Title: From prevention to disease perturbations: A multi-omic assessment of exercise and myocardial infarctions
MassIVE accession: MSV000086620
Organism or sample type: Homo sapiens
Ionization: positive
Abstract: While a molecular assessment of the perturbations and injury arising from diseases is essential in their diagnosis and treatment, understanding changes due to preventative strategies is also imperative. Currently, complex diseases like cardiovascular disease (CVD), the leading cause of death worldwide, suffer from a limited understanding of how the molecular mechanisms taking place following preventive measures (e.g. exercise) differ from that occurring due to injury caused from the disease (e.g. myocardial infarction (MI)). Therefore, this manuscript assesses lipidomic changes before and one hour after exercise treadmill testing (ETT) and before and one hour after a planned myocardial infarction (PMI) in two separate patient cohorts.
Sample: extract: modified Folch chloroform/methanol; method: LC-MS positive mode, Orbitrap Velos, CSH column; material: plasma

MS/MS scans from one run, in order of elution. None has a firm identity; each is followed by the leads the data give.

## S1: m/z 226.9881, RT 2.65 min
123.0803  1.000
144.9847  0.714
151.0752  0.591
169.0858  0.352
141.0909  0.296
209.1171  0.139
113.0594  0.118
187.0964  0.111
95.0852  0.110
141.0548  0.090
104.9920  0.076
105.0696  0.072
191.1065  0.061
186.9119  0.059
Probably not a sample metabolite as such: salt cluster ion, C4H7O5Na4+. This scan alone may not settle the call.

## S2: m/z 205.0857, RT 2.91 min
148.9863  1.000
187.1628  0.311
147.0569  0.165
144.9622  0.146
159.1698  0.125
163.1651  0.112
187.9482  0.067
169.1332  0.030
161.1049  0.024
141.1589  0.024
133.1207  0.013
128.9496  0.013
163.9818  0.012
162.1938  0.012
Best ion formula, uncertain: C12H13O3+. This scan alone may not settle the call. Much of the strong signal is not assigned to this ion.

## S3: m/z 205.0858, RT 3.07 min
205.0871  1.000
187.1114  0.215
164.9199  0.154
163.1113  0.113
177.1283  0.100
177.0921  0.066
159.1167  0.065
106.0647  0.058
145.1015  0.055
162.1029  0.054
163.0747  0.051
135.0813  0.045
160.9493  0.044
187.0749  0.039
Best ion formula, uncertain: C12H13O3+. This scan alone may not settle the call.
